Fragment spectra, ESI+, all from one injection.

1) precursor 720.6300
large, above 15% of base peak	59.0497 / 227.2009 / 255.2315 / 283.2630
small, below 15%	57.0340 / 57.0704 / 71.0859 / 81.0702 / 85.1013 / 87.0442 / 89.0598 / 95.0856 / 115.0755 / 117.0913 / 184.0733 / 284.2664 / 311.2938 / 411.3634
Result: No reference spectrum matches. Tentative formulas, best first: C48H82NO3+, score 0.65. The first would be C48H78O3 as [M+NH4]+. Under C48H82NO3+: fragments: 311.2938 C20H39O2+, 283.2630 C18H35O2+, 255.2315 C16H31O2+, 227.2009 C14H27O2+, 87.0442 C4H7O2+, 85.1013 C6H13+, 71.0859 C5H11+, 59.0497 C3H7O+, 57.0704 C4H9+, 57.0340 C3H5O+. RT 7.6 min.

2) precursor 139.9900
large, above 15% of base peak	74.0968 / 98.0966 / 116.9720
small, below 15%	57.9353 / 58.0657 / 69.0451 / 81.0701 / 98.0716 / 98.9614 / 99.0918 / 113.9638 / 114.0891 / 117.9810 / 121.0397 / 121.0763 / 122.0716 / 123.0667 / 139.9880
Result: Reads as inorganic or metal-containing ion. This scan alone may not settle the call. (p = 0.78). RT 7.7 min.

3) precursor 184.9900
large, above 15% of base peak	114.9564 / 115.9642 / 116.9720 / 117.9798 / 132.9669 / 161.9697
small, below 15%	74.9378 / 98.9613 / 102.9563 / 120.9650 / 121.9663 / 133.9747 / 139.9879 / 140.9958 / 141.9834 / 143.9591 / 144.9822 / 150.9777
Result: Reads as inorganic or metal-containing ion. (p = 0.80). RT 7.7 min.

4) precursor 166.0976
large, above 15% of base peak	83.0606 [C4H7N2+ (C4H5NO lost)] / 122.0713 [C6H8N3+ (C2H4O lost)] / 124.0871 [C6H10N3+ (C2H2O lost)] / 125.0823 / 166.0975 [C8H12N3O+ (precursor)]
small, below 15%	59.0608 [C2H7N2+] / 84.9458 / 97.0761 / 102.9565 / 107.0604 [C6H7N2+ (C2H5NO lost)] / 109.0762 / 116.9720 / 120.0808 / 123.0667 / 123.0918 / 125.9721 / 148.0871 [C8H10N3+ (H2O lost)] / 149.0824
Result: C8H12N3O+; most likely C8H11N3O as [M+H]+. No structure assigned. (p = 0.88). RT 7.7 min.
Candidates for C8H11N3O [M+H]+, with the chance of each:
N-(2,5-dimethylpyrimidin-4-yl)acetamide, CC(=O)Nc1nc(C)ncc1C (in silico), p=9%
CC(=O)Nc1cnc(C)nc1C (in silico), p=4%
CC(=O)Nc1nc(C)cnc1C (in silico), p=4%
none of these, p=83%

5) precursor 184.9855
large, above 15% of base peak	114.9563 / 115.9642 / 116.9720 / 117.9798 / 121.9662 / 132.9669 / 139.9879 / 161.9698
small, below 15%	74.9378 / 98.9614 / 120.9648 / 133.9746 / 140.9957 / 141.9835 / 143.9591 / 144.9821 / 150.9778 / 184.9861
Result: Reads as inorganic or metal-containing ion. (p = 0.80). RT 7.5 min.

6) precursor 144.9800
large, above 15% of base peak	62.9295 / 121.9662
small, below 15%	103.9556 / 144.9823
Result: Reads as inorganic or metal-containing ion. This scan alone may not settle the call. (p = 0.76). RT 7.6 min.

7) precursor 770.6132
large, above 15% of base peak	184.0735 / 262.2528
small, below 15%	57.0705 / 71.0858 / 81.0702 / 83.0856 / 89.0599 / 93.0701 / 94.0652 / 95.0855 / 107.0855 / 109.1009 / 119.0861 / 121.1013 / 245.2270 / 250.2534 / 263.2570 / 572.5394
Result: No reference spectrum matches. Formula: undetermined. By mass alone: 119.0861 C9H11+, 109.1009 C8H13+, 107.0855 C8H11+, 95.0855 C7H11+, 94.0652 C6H8N+, 93.0701 C7H9+, 89.0599 C4H9O2+, 83.0856 C6H11+, 81.0702 C6H9+, 71.0858 C5H11+, 57.0705 C4H9+. RT 7.5 min.

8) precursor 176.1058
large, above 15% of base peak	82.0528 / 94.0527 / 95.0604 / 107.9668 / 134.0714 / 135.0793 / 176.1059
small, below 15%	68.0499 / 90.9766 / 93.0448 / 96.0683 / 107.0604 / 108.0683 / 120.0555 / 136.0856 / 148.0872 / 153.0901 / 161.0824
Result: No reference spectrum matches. Formula: undetermined. By mass alone: 134.0714 C7H8N3+, 68.0499 C4H6N+. RT 7.6 min.

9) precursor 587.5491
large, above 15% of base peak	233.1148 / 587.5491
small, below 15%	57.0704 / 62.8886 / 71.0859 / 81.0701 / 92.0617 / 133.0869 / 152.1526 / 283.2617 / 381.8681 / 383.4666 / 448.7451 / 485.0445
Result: Best ion formula, uncertain: C36H72N2NaO2+. Another ion of the same compound would help confirm this. RT 7.5 min.

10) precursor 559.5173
large, above 15% of base peak	559.5188 [C34H68N2NaO2+ (precursor)]
small, below 15%	57.0705 [C4H9+] / 68.9764 / 87.0442 [C4H7O2+] / 89.0601 / 151.0961 / 179.9429 / 239.0321
Result: [M+Na]+ of C34H68N2O2; a weak lead is N-[2-(hexadecanoylamino)ethyl]hexadecanamide, CCCCCCCCCCCCCCCC(=O)NCCNC(=O)CCCCCCCCCCCCCCC or something close to it. Likely class: Fatty Acyls. Another ion of the same compound would help confirm this. (p = 0.68). RT 7.6 min.

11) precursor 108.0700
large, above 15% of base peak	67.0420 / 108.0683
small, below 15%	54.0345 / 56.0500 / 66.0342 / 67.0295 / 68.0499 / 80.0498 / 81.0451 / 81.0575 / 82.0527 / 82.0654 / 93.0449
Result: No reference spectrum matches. Formula: undetermined. By mass alone: 93.0449 C5H5N2+, 81.0451 C4H5N2+, 80.0498 C5H6N+, 68.0499 C4H6N+, 67.0295 C3H3N2+, 66.0342 C4H4N+. RT 7.6 min.

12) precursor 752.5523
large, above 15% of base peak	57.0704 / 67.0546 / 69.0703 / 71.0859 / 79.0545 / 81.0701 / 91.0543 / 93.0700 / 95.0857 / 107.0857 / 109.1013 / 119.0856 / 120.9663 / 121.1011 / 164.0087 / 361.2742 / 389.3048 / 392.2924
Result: Tentatively the lipid PE O-36:3 (C41H78NO7P, [M+Na]+). The selected precursor is its M+2 isotope peak. (p = 0.60). RT 7.7 min.

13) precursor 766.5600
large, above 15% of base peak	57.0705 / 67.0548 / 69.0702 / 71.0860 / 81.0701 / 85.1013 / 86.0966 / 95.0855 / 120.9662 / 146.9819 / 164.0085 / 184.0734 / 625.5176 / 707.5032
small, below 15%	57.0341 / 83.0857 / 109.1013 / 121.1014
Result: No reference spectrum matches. Formula: undetermined. By mass alone: 109.1013 C8H13+, 95.0855 C7H11+, 86.0966 C5H12N+, 85.1013 C6H13+, 83.0857 C6H11+, 81.0701 C6H9+, 71.0860 C5H11+, 69.0702 C5H9+, 67.0548 C5H7+, 57.0705 C4H9+, 57.0341 C3H5O+. RT 7.7 min.

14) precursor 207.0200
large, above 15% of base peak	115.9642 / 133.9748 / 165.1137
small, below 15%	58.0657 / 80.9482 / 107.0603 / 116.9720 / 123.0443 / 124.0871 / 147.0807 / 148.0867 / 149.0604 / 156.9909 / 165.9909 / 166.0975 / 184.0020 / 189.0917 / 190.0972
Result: Reads as inorganic or metal-containing ion. This scan alone may not settle the call. (p = 0.78). RT 7.7 min.

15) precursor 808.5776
large, above 15% of base peak	86.0966 [C5H12N+] / 146.9819 [C2H5NaO4P+] / 184.0735 / 625.5150
small, below 15%	57.0704 [C4H9+] / 67.0546 [C5H7+] / 69.0702 [C5H9+] / 71.0858 [C5H11+] / 81.0702 [C6H9+] / 83.0858 [C6H11+] / 95.0857 [C7H11+] / 97.1012 / 109.1014 [C8H13+] / 121.1014 / 125.0001 / 135.1168 / 603.5341 / 749.5074 [C41H75NaO8P+ (C3H9N lost)]
Result: Best ion formula, uncertain: C44H84NNaO8P+. (p = 0.52). RT 7.7 min.

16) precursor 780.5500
large, above 15% of base peak	59.0497 [C3H7O+] / 87.0442 [C4H7O2+] / 117.0912 [C6H13O2+] / 146.9817 [C2H5NaO4P+]
small, below 15%	57.0341 [C3H5O+] / 57.0704 [C4H9+] / 69.0702 / 71.0860 / 81.0313 / 81.0700 [C6H9+] / 86.0965 [C5H12N+] / 89.0597 / 95.0855 [C7H11+] / 109.1013 [C8H13+] / 115.0755 [C6H11O2+] / 175.1326 [C9H19O3+] / 203.1271 / 447.3480
Result: Best ion formula, uncertain: C42H80NNaO8P+. (p = 0.88). RT 7.5 min.

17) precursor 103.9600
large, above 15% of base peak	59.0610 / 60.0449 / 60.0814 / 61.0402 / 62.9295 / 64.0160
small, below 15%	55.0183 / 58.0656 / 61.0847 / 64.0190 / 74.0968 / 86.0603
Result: Reads as inorganic or metal-containing ion. This scan alone may not settle the call. (p = 0.78). RT 7.6 min.

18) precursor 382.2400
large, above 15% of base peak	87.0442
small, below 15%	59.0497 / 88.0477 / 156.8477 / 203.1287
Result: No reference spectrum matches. Tentative formulas, best first: C21H36NO3S+, score 0.11. By mass alone: 87.0442 C4H7O2+, 59.0497 C3H7O+. RT 7.5 min.

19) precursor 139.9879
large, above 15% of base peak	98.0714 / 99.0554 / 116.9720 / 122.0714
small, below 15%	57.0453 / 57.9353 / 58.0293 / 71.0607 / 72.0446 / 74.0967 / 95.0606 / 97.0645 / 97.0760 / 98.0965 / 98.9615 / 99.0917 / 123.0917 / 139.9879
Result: Reads as inorganic or metal-containing ion. This scan alone may not settle the call. (p = 0.78). RT 7.5 min.

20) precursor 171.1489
large, above 15% of base peak	72.0447 [C3H6NO+ (C6H13N lost)] / 89.0711 [C3H9N2O+ (C6H10 lost)] / 171.1493 [C9H19N2O+ (precursor)]
small, below 15%	55.0547 [C4H7+] / 59.0607 / 60.0449 / 62.9821 / 69.0700 / 83.0608 / 83.0858 [C6H11+ (C3H8N2O lost)] / 100.1120 / 111.0919 / 111.1169 / 113.1075 [C6H13N2+ (C3H6O lost)] / 128.1435 [C8H18N+ (HNCO lost)] / 129.1464 / 130.0611 / 154.1338
Result: C9H19N2O+; most likely C9H18N2O as [M+H]+. No structure assigned. (p = 0.90). RT 7.5 min.
Candidates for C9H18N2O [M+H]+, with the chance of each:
3-Cyclohexyl-1,1-dimethylurea, CN(C)C(=O)NC1CCCCC1, p=28%
none of these, p=72%

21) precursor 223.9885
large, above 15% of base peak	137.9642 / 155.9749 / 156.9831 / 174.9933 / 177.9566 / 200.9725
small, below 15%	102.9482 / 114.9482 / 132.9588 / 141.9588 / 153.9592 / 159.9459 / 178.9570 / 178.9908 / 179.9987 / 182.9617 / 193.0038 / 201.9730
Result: Reads as inorganic or metal-containing ion. (p = 0.80). RT 7.7 min.

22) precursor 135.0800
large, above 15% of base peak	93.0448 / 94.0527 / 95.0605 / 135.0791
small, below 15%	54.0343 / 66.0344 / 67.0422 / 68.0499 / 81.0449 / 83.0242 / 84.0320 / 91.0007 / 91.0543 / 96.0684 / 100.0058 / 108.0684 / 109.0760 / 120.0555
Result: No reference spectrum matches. Formula: undetermined. Mass differences fit HCN to 108.0684. By mass alone: 95.0605 C5H7N2+, 93.0448 C5H5N2+. RT 7.6 min.

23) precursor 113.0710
large, above 15% of base peak	70.0655 [C4H8N+ (HNCO lost)] / 83.0606 [C4H7N2+ (CH2O lost)] / 113.0710 [C5H9N2O+ (precursor)]
small, below 15%	54.0344 [C3H4N+ (C2H5NO lost)] / 56.0500 / 58.0656 [C3H8N+ (C2HNO lost)] / 60.0449 / 68.0498 [C4H6N+ (CH3NO lost)] / 69.0451 [C3H5N2+ (C2H4O lost)] / 70.0529 / 71.0608 [C3H7N2+ (C2H2O lost)] / 72.0811 / 85.0762 [C4H9N2+ (CO lost)] / 89.0020 / 95.0605 [C5H7N2+ (H2O lost)] / 96.0808 / 97.0761 / 98.0074
Result: C5H9N2O+; most likely C5H8N2O as [M+H]+. No structure assigned. (p = 0.78). RT 7.6 min.

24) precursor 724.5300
large, above 15% of base peak	57.0704 [C4H9+] / 67.0546 [C5H7+] / 69.0703 [C5H9+] / 79.0545 [C6H7+] / 81.0701 [C6H9+] / 83.0857 [C6H11+] / 93.0700 [C7H9+] / 95.0856 [C7H11+] / 97.0649 [C6H9O+] / 107.0856 [C8H11+] / 109.1013 [C8H13+] / 120.9662 / 121.1013 / 164.0085 / 279.2679 [C19H35O+] / 361.2740 [C23H37O3+] / 364.2613 [C18H39NO4P+] / 681.4836 [C39H70O7P+ (C2H5N lost)]
Result: Best ion formula, uncertain: C41H75NO7P+. This scan alone may not settle the call. (p = 0.88). RT 7.7 min.

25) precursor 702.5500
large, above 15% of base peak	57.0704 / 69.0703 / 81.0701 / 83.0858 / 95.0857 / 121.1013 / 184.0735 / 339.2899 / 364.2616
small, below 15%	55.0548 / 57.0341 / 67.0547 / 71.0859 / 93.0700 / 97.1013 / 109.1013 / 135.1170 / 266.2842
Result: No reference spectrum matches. Formula: undetermined. By mass alone: 135.1170 C10H15+, 109.1013 C8H13+, 97.1013 C7H13+, 95.0857 C7H11+, 93.0700 C7H9+, 83.0858 C6H11+, 81.0701 C6H9+, 71.0859 C5H11+, 69.0703 C5H9+, 67.0547 C5H7+, 57.0704 C4H9+, 57.0341 C3H5O+, 55.0548 C4H7+. RT 7.7 min.

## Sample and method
Source: Homo sapiens
Mass spectrometer: Q Exactive
Study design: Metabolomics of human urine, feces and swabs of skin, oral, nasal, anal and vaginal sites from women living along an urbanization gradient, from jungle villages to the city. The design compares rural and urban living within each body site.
Clinical group: healthy
Material: arm skin
Method: C18 positive ESI, Q Exactive
Extract: ethanol-water (9:1)
Study: Amerindians UrbanizationGradient
Accession: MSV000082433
